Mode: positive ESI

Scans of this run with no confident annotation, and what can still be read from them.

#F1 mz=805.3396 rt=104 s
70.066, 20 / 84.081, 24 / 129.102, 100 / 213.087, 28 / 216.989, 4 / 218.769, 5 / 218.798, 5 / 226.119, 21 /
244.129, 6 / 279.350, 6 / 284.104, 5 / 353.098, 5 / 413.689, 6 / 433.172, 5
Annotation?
C32H53N8O14S+; most likely C32H52N8O14S as [M+H]+. No structure assigned.
Assigned peaks: m/z 70.066 C4H8N+; m/z 84.081 C5H10N+; m/z 129.102 C6H13N2O+; m/z 226.119 C10H16N3O3+; m/z 244.129 C10H18N3O4+
Possible structures for C32H52N8O14S [M+H]+ (probability): CSCCC(NC(=O)C(CC(=O)O)NC(=O)C1CCCN1C(=O)C(CCC(=O)O)NC(=O)C(CCCCN)NC(=O)C(N)CC(=O)O)C(=O)NC(C)C(=O)O (in silico): 0.07; CSCCC(NC(=O)C(CC(=O)O)NC(=O)C1CCCN1C(=O)C(CCCCN)NC(=O)C(CC(=O)O)NC(=O)C(CO)NC(C)=O)C(=O)NC(C)C(=O)O: 0.06; none of these: 0.87

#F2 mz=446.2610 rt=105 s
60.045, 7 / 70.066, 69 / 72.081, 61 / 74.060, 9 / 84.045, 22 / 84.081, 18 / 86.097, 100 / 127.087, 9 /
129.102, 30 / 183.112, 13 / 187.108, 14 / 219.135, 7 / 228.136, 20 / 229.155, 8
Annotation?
C19H36N5O7+; most likely C19H35N5O7 as [M+H]+. No structure assigned. This scan alone may not settle the call.
Assigned peaks: m/z 60.045 C2H6NO+; m/z 70.066 C4H8N+; m/z 72.081 C4H10N+; m/z 74.060 C3H8NO+; m/z 84.045 C4H6NO+; m/z 84.081 C5H10N+; m/z 86.097 C5H12N+; m/z 127.087 C6H11N2O+; m/z 129.102 C6H13N2O+; m/z 183.112 C9H15N2O2+; m/z 187.108 C8H15N2O3+; m/z 219.135 C9H19N2O4+; m/z 229.155 C11H21N2O3+

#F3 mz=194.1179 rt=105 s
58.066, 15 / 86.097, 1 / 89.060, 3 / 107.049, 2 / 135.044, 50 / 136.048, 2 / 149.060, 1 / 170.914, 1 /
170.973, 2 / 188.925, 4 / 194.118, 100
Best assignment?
Tentatively (4-carboxyphenyl)methyl-trimethylazanium, C[N+](C)(C)Cc1ccc(C(=O)O)cc1 (C11H16NO2, [M]+).
Assigned peaks: m/z 58.066 C3H8N+ (loss of C8H8O2); m/z 107.049 C7H7O+ (loss of C4H9NO); m/z 135.044 C8H7O2+ (loss of C3H9N); m/z 194.118 C11H16NO2+ (precursor)
Possible structures for C11H16NO2 [M]+ (probability): (4-carboxyphenyl)methyl-trimethylazanium, C[N+](C)(C)Cc1ccc(C(=O)O)cc1: 0.57; (3-carboxyphenyl)methyl-trimethylazanium, C[N+](C)(C)Cc1cccc(C(=O)O)c1: 0.06; none of these: 0.37

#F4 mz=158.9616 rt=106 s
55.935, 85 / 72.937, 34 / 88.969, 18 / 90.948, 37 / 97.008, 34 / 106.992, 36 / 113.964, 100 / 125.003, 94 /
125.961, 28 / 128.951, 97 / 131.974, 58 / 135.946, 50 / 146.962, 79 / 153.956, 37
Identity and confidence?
Reads as inorganic or metal-containing ion.

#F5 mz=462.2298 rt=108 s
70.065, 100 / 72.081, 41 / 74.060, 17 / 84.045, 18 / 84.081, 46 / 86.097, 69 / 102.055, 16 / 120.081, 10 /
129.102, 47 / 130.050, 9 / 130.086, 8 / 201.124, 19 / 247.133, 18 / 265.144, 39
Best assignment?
Low-mass fragments fit 130.050 C5H8NO3+, 129.102 C6H13N2O+, 120.081 C8H10N+, 102.055 C4H8NO2+, 86.097 C5H12N+, 84.081 C5H10N+, 84.045 C4H6NO+, 74.060 C3H8NO+, 72.081 C4H10N+, 70.065 C4H8N+. Commonly read as 86.097 (leucine or isoleucine immonium), 84.081 (lysine or pipecolate immonium), 84.045 (glutamate or glutamine fragment), though other structures fit. No confident formula. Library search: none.

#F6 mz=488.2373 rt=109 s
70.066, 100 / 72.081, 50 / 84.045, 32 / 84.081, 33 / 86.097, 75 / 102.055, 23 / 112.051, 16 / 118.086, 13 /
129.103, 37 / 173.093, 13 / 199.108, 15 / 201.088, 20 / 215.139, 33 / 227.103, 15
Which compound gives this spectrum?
C20H34N5O9+; most likely C20H33N5O9 as [M+H]+. No structure assigned.
Assigned peaks: m/z 70.066 C4H8N+; m/z 72.081 C4H10N+; m/z 84.045 C4H6NO+; m/z 84.081 C5H10N+; m/z 86.097 C5H12N+; m/z 102.055 C4H8NO2+; m/z 112.051 C4H6N3O+; m/z 118.086 C5H12NO2+; m/z 129.103 C6H13N2O+; m/z 173.093 C7H13N2O3+; m/z 199.108 C9H15N2O3+; m/z 201.088 C8H13N2O4+; m/z 215.139 C10H19N2O3+; m/z 227.103 C10H15N2O4+

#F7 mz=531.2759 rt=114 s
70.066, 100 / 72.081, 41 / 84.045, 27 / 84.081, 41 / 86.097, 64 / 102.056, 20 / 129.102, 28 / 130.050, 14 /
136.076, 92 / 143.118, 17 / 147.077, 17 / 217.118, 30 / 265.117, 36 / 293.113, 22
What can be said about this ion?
Tentative composition C22H39N6O9+. This spectrum alone may not be enough to confirm it.
Assigned peaks: m/z 70.066 C4H8N+; m/z 72.081 C4H10N+; m/z 84.045 C4H6NO+; m/z 84.081 C5H10N+; m/z 86.097 C5H12N+; m/z 102.056 C4H8NO2+; m/z 129.102 C6H13N2O+; m/z 130.050 C5H8NO3+; m/z 136.076 C8H10NO+; m/z 143.118 C7H15N2O+; m/z 147.077 C5H11N2O3+; m/z 217.118 C9H17N2O4+; m/z 293.113 C14H17N2O5+

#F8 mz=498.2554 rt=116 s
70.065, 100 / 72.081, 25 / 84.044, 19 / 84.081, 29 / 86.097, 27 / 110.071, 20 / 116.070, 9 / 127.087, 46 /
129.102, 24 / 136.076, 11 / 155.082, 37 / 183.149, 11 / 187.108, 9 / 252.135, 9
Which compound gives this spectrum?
C22H36N5O8+; most likely C22H35N5O8 as [M+H]+. No structure assigned. This scan alone may not settle the call.
Assigned peaks: m/z 70.065 C4H8N+; m/z 72.081 C4H10N+; m/z 84.044 C4H6NO+; m/z 84.081 C5H10N+; m/z 86.097 C5H12N+; m/z 110.071 C5H8N3+; m/z 116.070 C5H10NO2+; m/z 127.087 C6H11N2O+; m/z 129.102 C6H13N2O+; m/z 136.076 C8H10NO+; m/z 155.082 C7H11N2O2+; m/z 183.149 C10H19N2O+; m/z 187.108 C8H15N2O3+; m/z 252.135 C12H18N3O3+
Possible structures for C22H35N5O8 [M+H]+ (probability): CCC(C)C(NC(=O)C1CCCN1C(=O)C1CCCN1C(=O)CN)C(=O)NC(CC(=O)O)C(=O)O (in silico): 0.15; none of these: 0.85

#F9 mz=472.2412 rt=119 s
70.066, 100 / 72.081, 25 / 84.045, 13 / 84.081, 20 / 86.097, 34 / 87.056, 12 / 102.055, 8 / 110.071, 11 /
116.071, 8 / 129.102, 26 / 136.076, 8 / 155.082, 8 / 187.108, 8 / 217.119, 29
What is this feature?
Tentative composition C20H34N5O8+.
Assigned peaks: m/z 70.066 C4H8N+; m/z 72.081 C4H10N+; m/z 84.045 C4H6NO+; m/z 84.081 C5H10N+; m/z 86.097 C5H12N+; m/z 87.056 C3H7N2O+; m/z 102.055 C4H8NO2+; m/z 110.071 C5H8N3+; m/z 116.071 C5H10NO2+; m/z 129.102 C6H13N2O+; m/z 136.076 C8H10NO+; m/z 155.082 C7H11N2O2+; m/z 187.108 C8H15N2O3+; m/z 217.119 C9H17N2O4+

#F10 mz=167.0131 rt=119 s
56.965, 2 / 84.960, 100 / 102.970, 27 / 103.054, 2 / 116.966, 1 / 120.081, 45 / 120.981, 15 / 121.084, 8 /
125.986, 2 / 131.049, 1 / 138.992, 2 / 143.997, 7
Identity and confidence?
Reads as calcium adduct ion (CaC5H7N2O2+).

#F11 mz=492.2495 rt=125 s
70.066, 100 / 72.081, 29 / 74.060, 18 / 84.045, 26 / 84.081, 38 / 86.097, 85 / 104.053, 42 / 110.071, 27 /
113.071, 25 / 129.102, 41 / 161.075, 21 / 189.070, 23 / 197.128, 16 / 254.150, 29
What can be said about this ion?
Tentative composition C20H38N5O7S+.
Assigned peaks: m/z 70.066 C4H8N+; m/z 72.081 C4H10N+; m/z 74.060 C3H8NO+; m/z 84.045 C4H6NO+; m/z 84.081 C5H10N+; m/z 86.097 C5H12N+; m/z 104.053 C4H10NS+; m/z 110.071 C5H8N3+; m/z 113.071 C5H9N2O+; m/z 129.102 C6H13N2O+; m/z 161.075 C6H13N2OS+; m/z 197.128 C10H17N2O2+; m/z 254.150 C12H20N3O3+

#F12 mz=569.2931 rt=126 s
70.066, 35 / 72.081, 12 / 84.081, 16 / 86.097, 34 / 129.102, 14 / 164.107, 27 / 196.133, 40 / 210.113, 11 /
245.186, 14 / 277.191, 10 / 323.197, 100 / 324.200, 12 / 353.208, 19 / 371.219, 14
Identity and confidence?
Losses from the precursor: C12H20O10 to 245.186. Low-mass fragments fit 164.107 C10H14NO+, 129.102 C6H13N2O+, 86.097 C5H12N+, 84.081 C5H10N+, 72.081 C4H10N+, 70.066 C4H8N+. Commonly read as 86.097 (leucine or isoleucine immonium), 84.081 (lysine or pipecolate immonium), 70.066 (proline immonium), though other structures fit. No confident formula. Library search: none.

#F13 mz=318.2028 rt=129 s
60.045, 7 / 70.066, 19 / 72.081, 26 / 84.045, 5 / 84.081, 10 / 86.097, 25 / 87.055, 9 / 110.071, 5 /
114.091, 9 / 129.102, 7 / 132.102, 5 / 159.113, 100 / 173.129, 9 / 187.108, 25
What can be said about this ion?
Tentatively Ser-Val-Leu, CC(C)CC(NC(=O)C(NC(=O)C(N)CO)C(C)C)C(=O)O or a related isomer (C14H27N3O5, [M+H]+). Likely class: Carboxylic acids and derivatives.
Assigned peaks: m/z 60.045 C2H6NO+; m/z 70.066 C4H8N+; m/z 72.081 C4H10N+; m/z 84.045 C4H6NO+; m/z 84.081 C5H10N+; m/z 86.097 C5H12N+; m/z 87.055 C3H7N2O+; m/z 110.071 C5H8N3+; m/z 114.091 C6H12NO+; m/z 129.102 C6H13N2O+ (loss of C8H15NO4); m/z 132.102 C6H14NO2+ (loss of C8H14N2O3); m/z 159.113 C7H15N2O2+ (loss of C7H13NO3); m/z 173.129 C8H17N2O2+ (loss of C6H11NO3); m/z 187.108 C8H15N2O3+ (loss of C6H13NO2)
Possible structures for C14H27N3O5 [M+H]+ (probability): Ser-Val-Ile, CCC(C)C(NC(=O)C(NC(=O)C(N)CO)C(C)C)C(=O)O: 0.20; Ser-Val-Leu, CC(C)CC(NC(=O)C(NC(=O)C(N)CO)C(C)C)C(=O)O: 0.15; Ser-Leu-Val, CC(C)CC(NC(=O)C(N)CO)C(=O)NC(C(=O)O)C(C)C: 0.07; none of these: 0.58

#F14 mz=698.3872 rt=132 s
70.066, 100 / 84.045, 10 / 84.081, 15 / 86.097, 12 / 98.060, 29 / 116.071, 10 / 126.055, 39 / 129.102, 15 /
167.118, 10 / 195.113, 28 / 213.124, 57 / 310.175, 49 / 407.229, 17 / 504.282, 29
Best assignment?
Likely O=C(O)C1CCCN1C(=O)C1CCCN1C(=O)C1CCCN1C(=O)C1CCCN1C(=O)C1CCCN1C(=O)C1CCCN1C(=O)C1CCCN1 or a close isomer (C35H51N7O8, [M+H]+). Likely class: Carboxylic acids and derivatives.
Assigned peaks: m/z 70.066 C4H8N+; m/z 84.045 C4H6NO+; m/z 84.081 C5H10N+; m/z 86.097 C5H12N+; m/z 98.060 C5H8NO+; m/z 116.071 C5H10NO2+; m/z 126.055 C6H8NO2+; m/z 129.102 C6H13N2O+; m/z 167.118 C9H15N2O+; m/z 195.113 C10H15N2O2+; m/z 213.124 C10H17N2O3+; m/z 310.175 C15H24N3O4+; m/z 407.229 C20H31N4O5+; m/z 504.282 C25H38N5O6+ (loss of C10H14N2O2)
Possible structures for C35H51N7O8 [M+H]+ (probability): O=C(O)C1CCCN1C(=O)C1CCCN1C(=O)C1CCCN1C(=O)C1CCCN1C(=O)C1CCCN1C(=O)C1CCCN1C(=O)C1CCCN1: 0.72; none of these: 0.28

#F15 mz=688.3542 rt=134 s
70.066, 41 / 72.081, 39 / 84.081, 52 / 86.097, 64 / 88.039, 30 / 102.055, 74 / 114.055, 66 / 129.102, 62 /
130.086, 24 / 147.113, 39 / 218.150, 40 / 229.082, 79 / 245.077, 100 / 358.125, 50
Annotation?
Tentative composition C29H50N7O12+.
Assigned peaks: m/z 70.066 C4H8N+; m/z 72.081 C4H10N+; m/z 84.081 C5H10N+; m/z 86.097 C5H12N+; m/z 88.039 C3H6NO2+; m/z 102.055 C4H8NO2+; m/z 114.055 C5H8NO2+; m/z 129.102 C6H13N2O+; m/z 130.086 C6H12NO2+; m/z 147.113 C6H15N2O2+; m/z 218.150 C9H20N3O3+

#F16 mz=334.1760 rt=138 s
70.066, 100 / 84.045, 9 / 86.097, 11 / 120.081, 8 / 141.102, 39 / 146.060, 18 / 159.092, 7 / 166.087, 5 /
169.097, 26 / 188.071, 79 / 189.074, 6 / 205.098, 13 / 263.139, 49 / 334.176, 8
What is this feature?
Likely Ala-Pro-Phe, CC(N)C(=O)N1CCCC1C(=O)NC(Cc1ccccc1)C(=O)O or a close isomer (C17H23N3O4, [M+H]+).
Assigned peaks: m/z 70.066 C4H8N+; m/z 84.045 C4H6NO+; m/z 86.097 C5H12N+; m/z 120.081 C8H10N+; m/z 141.102 C7H13N2O+ (loss of C10H11NO3); m/z 146.060 C9H8NO+ (loss of C8H16N2O3); m/z 159.092 C10H11N2+ (loss of C7H13NO4); m/z 166.087 C9H12NO2+ (loss of C8H12N2O2); m/z 169.097 C8H13N2O2+ (loss of C9H11NO2); m/z 188.071 C11H10NO2+ (loss of C6H14N2O2); m/z 205.098 C11H13N2O2+ (loss of C6H11NO2); m/z 263.139 C14H19N2O3+ (loss of C3H5NO); m/z 334.176 C17H24N3O4+ (precursor)
Possible structures for C17H23N3O4 [M+H]+ (probability): Ala-Pro-Phe, CC(N)C(=O)N1CCCC1C(=O)NC(Cc1ccccc1)C(=O)O: 0.74; none of these: 0.26

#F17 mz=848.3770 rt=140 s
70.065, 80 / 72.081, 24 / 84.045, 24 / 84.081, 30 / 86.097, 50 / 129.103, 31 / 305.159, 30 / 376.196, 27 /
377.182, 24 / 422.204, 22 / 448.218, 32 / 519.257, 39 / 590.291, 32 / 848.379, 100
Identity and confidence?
C35H55N9NaO14+; most likely C35H55N9O14 as [M+Na]+. No structure assigned. This ion alone may not settle the call.
Assigned peaks: m/z 70.065 C4H8N+; m/z 72.081 C4H10N+; m/z 84.045 C4H6NO+; m/z 84.081 C5H10N+; m/z 86.097 C5H12N+; m/z 129.103 C6H13N2O+; m/z 848.379 C35H55N9NaO14+ (precursor)

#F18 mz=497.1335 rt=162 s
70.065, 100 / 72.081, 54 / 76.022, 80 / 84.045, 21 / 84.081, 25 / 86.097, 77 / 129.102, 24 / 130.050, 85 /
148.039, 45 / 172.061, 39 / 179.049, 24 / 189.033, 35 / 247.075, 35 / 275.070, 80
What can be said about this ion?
C20H25N4O9S+; most likely C20H24N4O9S as [M+H]+. No structure assigned.
Assigned peaks: m/z 70.065 C4H8N+; m/z 72.081 C4H10N+; m/z 76.022 C2H6NS+; m/z 84.045 C4H6NO+; m/z 84.081 C5H10N+; m/z 86.097 C5H12N+; m/z 129.102 C6H13N2O+; m/z 130.050 C5H8NO3+; m/z 148.039 C8H6NO2+; m/z 172.061 C7H10NO4+
Possible structures for C20H24N4O9S [M+H]+ (probability): CC(=O)NC(CCC(=O)NC(CSC(=O)c1ccccc1NC=O)C(=O)NCC(=O)O)C(=O)O (in silico): 0.17; none of these: 0.83

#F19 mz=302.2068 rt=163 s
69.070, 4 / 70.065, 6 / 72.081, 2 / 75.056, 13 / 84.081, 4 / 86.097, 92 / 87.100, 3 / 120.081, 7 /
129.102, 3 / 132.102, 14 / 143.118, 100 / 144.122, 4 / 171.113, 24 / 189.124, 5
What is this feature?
Tentatively Gly-Leu-Ile, CCC(C)C(NC(=O)C(CC(C)C)NC(=O)CN)C(=O)O or a related isomer (C14H27N3O4, [M+H]+).
Assigned peaks: m/z 69.070 C5H9+; m/z 70.065 C4H8N+; m/z 75.056 C2H7N2O+; m/z 86.097 C5H12N+; m/z 120.081 C8H10N+ (loss of C6H18N2O4); m/z 132.102 C6H14NO2+ (loss of C8H14N2O2); m/z 143.118 C7H15N2O+ (loss of C7H13NO3); m/z 171.113 C8H15N2O2+ (loss of C6H13NO2); m/z 189.124 C8H17N2O3+ (loss of C6H11NO)
Possible structures for C14H27N3O4 [M+H]+ (probability): Gly-Ile-Ile, CCC(C)C(NC(=O)C(NC(=O)CN)C(C)CC)C(=O)O: 0.17; Gly-Leu-Ile, CCC(C)C(NC(=O)C(CC(C)C)NC(=O)CN)C(=O)O: 0.05; Gly-Ile-Leu, CCC(C)C(NC(=O)CN)C(=O)NC(CC(C)C)C(=O)O: 0.04; none of these: 0.74

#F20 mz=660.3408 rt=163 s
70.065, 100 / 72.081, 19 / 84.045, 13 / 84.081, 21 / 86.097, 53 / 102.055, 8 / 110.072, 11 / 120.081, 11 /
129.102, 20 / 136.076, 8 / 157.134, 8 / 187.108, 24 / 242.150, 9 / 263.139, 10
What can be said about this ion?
Low-mass fragments fit 157.134 C8H17N2O+, 120.081 C8H10N+, 102.055 C4H8NO2+, 86.097 C5H12N+, 84.081 C5H10N+, 84.045 C4H6NO+, 72.081 C4H10N+, 70.065 C4H8N+. Commonly read as 86.097 (leucine or isoleucine immonium), 84.081 (lysine or pipecolate immonium), 70.065 (proline immonium), though other structures fit. No confident formula. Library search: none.

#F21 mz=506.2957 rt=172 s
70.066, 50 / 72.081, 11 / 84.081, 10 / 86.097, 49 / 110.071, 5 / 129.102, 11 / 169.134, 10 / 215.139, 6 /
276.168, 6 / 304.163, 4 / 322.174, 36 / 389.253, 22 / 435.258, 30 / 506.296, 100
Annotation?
Tentative composition C23H41N5NaO6+.
Assigned peaks: m/z 70.066 C4H8N+; m/z 72.081 C4H10N+; m/z 84.081 C5H10N+; m/z 86.097 C5H12N+; m/z 110.071 C5H8N3+; m/z 129.102 C6H13N2O+; m/z 169.134 C9H17N2O+; m/z 215.139 C10H19N2O3+; m/z 389.253 C19H34N4NaO3+ (loss of C4H7NO3); m/z 506.296 C23H41N5NaO6+ (precursor)
Possible structures for C23H41N5O6 [M+Na]+ (probability): CC(C)CC(N)C(=O)N1CCCC1C(=O)NC(C)C(=O)NC(CC(C)C)C(=O)NC(C)C(=O)O (in silico): 0.04; CCC(C)C(N)C(=O)N1CCCC1C(=O)NC(C)C(=O)NC(C(=O)NC(C)C(=O)O)C(C)CC (in silico): 0.03; CCC(C)C(NC(=O)C(C)NC(=O)C1CCCN1C(=O)C(N)CC(C)C)C(=O)NC(C)C(=O)O (in silico): 0.03; none of these: 0.90

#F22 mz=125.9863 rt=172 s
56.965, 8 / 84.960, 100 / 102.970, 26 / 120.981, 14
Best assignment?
Reads as calcium adduct ion (CaC3H4NO2+).

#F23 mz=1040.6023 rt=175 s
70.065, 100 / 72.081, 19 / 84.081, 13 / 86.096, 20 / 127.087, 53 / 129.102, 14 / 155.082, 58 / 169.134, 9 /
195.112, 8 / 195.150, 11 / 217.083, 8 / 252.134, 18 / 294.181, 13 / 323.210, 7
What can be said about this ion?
Low-mass fragments fit 169.134 C9H17N2O+, 155.082 C7H11N2O2+, 127.087 C6H11N2O+, 86.096 C5H12N+, 84.081 C5H10N+, 72.081 C4H10N+, 70.065 C4H8N+. Commonly read as 86.096 (leucine or isoleucine immonium), 70.065 (proline immonium), though other structures fit. No confident formula. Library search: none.

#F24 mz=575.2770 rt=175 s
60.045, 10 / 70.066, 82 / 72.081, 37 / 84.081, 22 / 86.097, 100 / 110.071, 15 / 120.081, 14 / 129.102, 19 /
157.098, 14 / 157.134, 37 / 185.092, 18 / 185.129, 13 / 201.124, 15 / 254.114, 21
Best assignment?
Low-mass fragments fit 157.134 C8H17N2O+, 120.081 C8H10N+, 86.097 C5H12N+, 84.081 C5H10N+, 72.081 C4H10N+, 70.066 C4H8N+, 60.045 C2H6NO+. Commonly read as 86.097 (leucine or isoleucine immonium), 84.081 (lysine or pipecolate immonium), 70.066 (proline immonium), though other structures fit. No confident formula. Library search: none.

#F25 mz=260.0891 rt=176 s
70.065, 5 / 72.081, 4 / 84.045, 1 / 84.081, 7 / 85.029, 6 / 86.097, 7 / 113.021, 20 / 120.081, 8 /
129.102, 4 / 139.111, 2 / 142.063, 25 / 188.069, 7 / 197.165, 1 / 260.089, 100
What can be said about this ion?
[M+Na]+ of C12H15NO4, probably N-lactoyl-phenylalanine, CC(O)C(=O)NC(Cc1ccccc1)C(=O)O. Likely class: Carboxylic acids and derivatives.
Assigned peaks: m/z 70.065 C4H8N+ (loss of C8H7NaO4); m/z 72.081 C4H10N+ (loss of C8H5NaO4); m/z 84.045 C4H6NO+ (loss of C8H9NaO3); m/z 84.081 C5H10N+ (loss of C7H5NaO4); m/z 85.029 C4H5O2+ (loss of C8H10NNaO2); m/z 86.097 C5H12N+ (loss of C7H3NaO4); m/z 113.021 C3H6NaO3+ (loss of C9H9NO); m/z 120.081 C8H10N+ phenylalanine immonium; m/z 139.111 C9H15O+ (loss of C3NNaO3); m/z 142.063 C8H9NNa+ (loss of C4H6O4); m/z 188.069 C9H11NNaO2+ (loss of C3H4O2); m/z 260.089 C12H15NNaO4+ (precursor)
Possible structures for C12H15NO4 [M+Na]+ (probability): N-lactoyl-phenylalanine, CC(O)C(=O)NC(Cc1ccccc1)C(=O)O: 0.83; 3-hydroxypropionyl phenylalanine, O=C(CCO)NC(Cc1ccccc1)C(=O)O: 0.03; 2-hydroxypropanoyl (2S)-2-amino-3-phenylpropanoate, CC(O)C(=O)OC(=O)C(N)Cc1ccccc1: 0.03; none of these: 0.11

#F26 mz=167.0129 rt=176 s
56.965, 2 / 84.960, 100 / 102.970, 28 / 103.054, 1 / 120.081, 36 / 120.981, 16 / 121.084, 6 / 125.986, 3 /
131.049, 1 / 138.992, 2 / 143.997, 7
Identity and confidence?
Reads as calcium adduct ion (CaC5H7N2O2+).

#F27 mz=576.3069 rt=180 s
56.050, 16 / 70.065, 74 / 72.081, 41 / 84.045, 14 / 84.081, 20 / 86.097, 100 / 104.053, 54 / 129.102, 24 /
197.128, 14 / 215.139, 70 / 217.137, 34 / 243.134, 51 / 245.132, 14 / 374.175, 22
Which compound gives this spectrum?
Tentative composition C25H46N5O8S+.
Assigned peaks: m/z 56.050 C3H6N+; m/z 70.065 C4H8N+; m/z 72.081 C4H10N+; m/z 84.045 C4H6NO+; m/z 84.081 C5H10N+; m/z 86.097 C5H12N+; m/z 104.053 C4H10NS+; m/z 129.102 C6H13N2O+; m/z 197.128 C10H17N2O2+; m/z 215.139 C10H19N2O3+; m/z 217.137 C10H21N2OS+; m/z 243.134 C11H19N2O4+; m/z 374.175 C16H28N3O5S+

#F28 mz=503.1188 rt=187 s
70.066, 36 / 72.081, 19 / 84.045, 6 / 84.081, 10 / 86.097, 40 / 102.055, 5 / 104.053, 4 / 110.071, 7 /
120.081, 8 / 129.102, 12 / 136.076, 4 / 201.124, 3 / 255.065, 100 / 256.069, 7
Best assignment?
Low-mass fragments fit 129.102 C6H13N2O+, 120.081 C8H10N+, 86.097 C5H12N+, 84.081 C5H10N+, 84.045 C4H6NO+, 72.081 C4H10N+, 70.066 C4H8N+. Commonly read as 86.097 (leucine or isoleucine immonium), 70.066 (proline immonium), though other structures fit. No confident formula. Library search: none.

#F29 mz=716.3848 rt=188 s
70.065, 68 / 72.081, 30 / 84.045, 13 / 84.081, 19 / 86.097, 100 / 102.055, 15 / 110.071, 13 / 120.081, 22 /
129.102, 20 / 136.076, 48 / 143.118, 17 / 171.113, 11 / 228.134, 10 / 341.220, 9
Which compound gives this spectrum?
Tentative composition C31H54N7O12+.
Assigned peaks: m/z 70.065 C4H8N+; m/z 72.081 C4H10N+; m/z 84.045 C4H6NO+; m/z 84.081 C5H10N+; m/z 86.097 C5H12N+; m/z 102.055 C4H8NO2+; m/z 110.071 C5H8N3+; m/z 120.081 C8H10N+; m/z 129.102 C6H13N2O+; m/z 136.076 C8H10NO+; m/z 143.118 C7H15N2O+; m/z 171.113 C8H15N2O2+; m/z 228.134 C10H18N3O3+
